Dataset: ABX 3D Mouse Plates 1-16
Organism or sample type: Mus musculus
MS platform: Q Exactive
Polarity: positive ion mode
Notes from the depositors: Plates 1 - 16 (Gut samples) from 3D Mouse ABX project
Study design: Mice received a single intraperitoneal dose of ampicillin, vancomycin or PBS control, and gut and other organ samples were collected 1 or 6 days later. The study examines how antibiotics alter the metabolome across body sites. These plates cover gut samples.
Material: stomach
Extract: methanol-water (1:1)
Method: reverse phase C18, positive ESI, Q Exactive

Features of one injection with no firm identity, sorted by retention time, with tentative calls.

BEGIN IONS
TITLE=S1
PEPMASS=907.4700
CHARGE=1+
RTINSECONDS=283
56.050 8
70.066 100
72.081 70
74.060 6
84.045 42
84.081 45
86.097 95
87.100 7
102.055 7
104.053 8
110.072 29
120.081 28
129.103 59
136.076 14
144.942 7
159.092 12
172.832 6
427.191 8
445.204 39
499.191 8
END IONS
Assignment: Small ions: 159.092 C10H11N2+, 136.076 C8H10NO+, 129.103 C6H13N2O+, 120.081 C8H10N+, 110.072 C5H8N3+, 102.055 C4H8NO2+, 86.097 C5H12N+, 84.081 C5H10N+, 84.045 C4H6NO+, 74.060 C3H8NO+, 72.081 C4H10N+, 70.066 C4H8N+, 56.050 C3H6N+. No confident formula. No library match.

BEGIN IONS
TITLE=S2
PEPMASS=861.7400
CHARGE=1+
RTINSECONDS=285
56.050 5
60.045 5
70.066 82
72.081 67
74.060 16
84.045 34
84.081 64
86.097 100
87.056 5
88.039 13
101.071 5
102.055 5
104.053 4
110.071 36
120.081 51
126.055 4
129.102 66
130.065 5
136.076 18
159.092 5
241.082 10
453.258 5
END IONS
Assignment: Small ions: 136.076 C8H10NO+, 130.065 C9H8N+, 129.102 C6H13N2O+, 120.081 C8H10N+, 110.071 C5H8N3+, 88.039 C3H6NO2+, 86.097 C5H12N+, 84.081 C5H10N+, 84.045 C4H6NO+, 74.060 C3H8NO+, 72.081 C4H10N+, 70.066 C4H8N+, 56.050 C3H6N+. No confident formula. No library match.

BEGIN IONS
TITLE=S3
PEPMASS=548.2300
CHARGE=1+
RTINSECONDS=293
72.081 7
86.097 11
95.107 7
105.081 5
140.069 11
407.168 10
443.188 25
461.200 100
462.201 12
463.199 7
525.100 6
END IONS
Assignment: Small ions: 86.097 C5H12N+, 72.081 C4H10N+. No confident formula. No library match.

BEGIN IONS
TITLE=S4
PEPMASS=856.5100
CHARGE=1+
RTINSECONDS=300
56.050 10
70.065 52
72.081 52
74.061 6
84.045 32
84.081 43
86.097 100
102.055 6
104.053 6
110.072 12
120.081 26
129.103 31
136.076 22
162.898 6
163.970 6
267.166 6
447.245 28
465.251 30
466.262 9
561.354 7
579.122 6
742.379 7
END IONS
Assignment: Small ions: 136.076 C8H10NO+, 129.103 C6H13N2O+, 120.081 C8H10N+, 110.072 C5H8N3+, 102.055 C4H8NO2+, 86.097 C5H12N+, 84.081 C5H10N+, 84.045 C4H6NO+, 74.061 C3H8NO+, 72.081 C4H10N+, 70.065 C4H8N+, 56.050 C3H6N+. No confident formula. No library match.

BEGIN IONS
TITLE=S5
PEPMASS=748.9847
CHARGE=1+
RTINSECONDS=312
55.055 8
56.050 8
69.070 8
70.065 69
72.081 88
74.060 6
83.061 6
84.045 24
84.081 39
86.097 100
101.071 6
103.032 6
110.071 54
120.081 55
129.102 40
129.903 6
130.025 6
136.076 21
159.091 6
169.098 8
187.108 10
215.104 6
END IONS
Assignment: Small ions: 136.076 C8H10NO+, 129.102 C6H13N2O+, 120.081 C8H10N+, 110.071 C5H8N3+, 101.071 C4H9N2O+, 86.097 C5H12N+, 84.081 C5H10N+, 84.045 C4H6NO+, 83.061 C4H7N2+, 74.060 C3H8NO+, 72.081 C4H10N+, 70.065 C4H8N+, 69.070 C5H9+, 56.050 C3H6N+, 55.055 C4H7+. No confident formula. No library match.

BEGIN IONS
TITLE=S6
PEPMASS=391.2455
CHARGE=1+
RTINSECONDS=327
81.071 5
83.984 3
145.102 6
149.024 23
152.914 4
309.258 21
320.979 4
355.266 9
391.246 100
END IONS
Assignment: Ion formula probably C21H36NaO5+.
Peaks: 81.071 = C6H9+; 83.984 = C3O3+•; 145.102 = C11H13+; 149.024 = C8H5O3+; 391.246 = C21H36NaO5+ precursor

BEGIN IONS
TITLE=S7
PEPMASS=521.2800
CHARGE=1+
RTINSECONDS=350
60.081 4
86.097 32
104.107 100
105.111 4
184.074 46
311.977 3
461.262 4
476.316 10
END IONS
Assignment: Small ions: 104.107 C5H14NO+, 86.097 C5H12N+. No confident formula. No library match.

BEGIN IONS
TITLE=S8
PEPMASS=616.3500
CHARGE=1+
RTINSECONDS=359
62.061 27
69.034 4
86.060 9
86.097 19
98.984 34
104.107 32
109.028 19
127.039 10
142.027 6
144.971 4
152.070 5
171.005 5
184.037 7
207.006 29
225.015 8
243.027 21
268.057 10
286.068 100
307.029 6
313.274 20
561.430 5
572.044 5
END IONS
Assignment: Small ions: 109.028 C6H5O2+, 104.107 C5H14NO+, 86.097 C5H12N+, 86.060 C4H8NO+, 62.061 C2H8NO+. No confident formula. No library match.

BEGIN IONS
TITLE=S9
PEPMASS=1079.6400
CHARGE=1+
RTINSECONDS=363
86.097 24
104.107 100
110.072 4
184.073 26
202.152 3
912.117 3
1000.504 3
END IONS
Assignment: Small ions: 104.107 C5H14NO+, 86.097 C5H12N+. No confident formula. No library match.

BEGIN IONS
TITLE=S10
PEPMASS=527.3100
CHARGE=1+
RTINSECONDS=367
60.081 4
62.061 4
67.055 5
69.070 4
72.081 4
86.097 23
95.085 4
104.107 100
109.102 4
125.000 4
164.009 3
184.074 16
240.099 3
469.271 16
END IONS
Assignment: Small ions: 104.107 C5H14NO+, 86.097 C5H12N+. Formula candidates: C28H44N2NaO6+ (90% of fragment height). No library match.

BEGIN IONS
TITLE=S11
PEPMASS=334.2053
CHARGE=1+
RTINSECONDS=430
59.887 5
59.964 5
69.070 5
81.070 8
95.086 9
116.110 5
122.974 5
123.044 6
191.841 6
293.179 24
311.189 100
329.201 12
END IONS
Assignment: Small ions: 95.086 C7H11+, 81.070 C6H9+, 69.070 C5H9+. No confident formula. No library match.

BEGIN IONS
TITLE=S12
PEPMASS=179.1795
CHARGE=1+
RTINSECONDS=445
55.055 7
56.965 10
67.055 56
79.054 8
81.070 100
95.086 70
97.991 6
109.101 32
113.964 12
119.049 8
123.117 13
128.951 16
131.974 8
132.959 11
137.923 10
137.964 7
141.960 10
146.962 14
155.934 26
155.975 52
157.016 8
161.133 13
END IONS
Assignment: Ion formula probably C13H23+. This spectrum alone may not be enough to confirm it.
Peaks: 55.055 = C4H7+ (C9H16 lost); 67.055 = C5H7+ (C8H16 lost); 79.054 = C6H7+ (C7H16 lost); 81.070 = C6H9+ (C7H14 lost); 95.086 = C7H11+ (C6H12 lost); 109.101 = C8H13+ (C5H10 lost); 123.117 = C9H15+ (C4H8 lost)

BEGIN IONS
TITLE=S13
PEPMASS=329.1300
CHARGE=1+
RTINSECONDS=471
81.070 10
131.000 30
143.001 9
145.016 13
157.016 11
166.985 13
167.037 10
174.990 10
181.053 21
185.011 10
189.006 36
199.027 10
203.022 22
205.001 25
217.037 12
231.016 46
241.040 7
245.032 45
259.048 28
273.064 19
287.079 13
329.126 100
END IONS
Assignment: Likely metal adduct ion.

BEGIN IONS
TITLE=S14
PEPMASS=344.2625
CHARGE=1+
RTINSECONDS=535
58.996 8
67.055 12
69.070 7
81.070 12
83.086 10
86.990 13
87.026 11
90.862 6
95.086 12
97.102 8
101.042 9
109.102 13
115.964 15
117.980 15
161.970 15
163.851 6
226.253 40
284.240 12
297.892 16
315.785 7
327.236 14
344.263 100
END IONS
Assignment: Neutral losses: NH3 to 327.236. Small ions: 109.102 C8H13+, 97.102 C7H13+, 95.086 C7H11+, 83.086 C6H11+, 81.070 C6H9+, 69.070 C5H9+, 67.055 C5H7+. No confident formula. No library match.

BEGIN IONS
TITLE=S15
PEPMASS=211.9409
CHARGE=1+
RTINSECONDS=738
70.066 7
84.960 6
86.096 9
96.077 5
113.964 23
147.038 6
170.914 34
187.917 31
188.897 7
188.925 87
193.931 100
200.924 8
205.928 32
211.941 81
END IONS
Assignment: Likely inorganic or metal-containing ion.
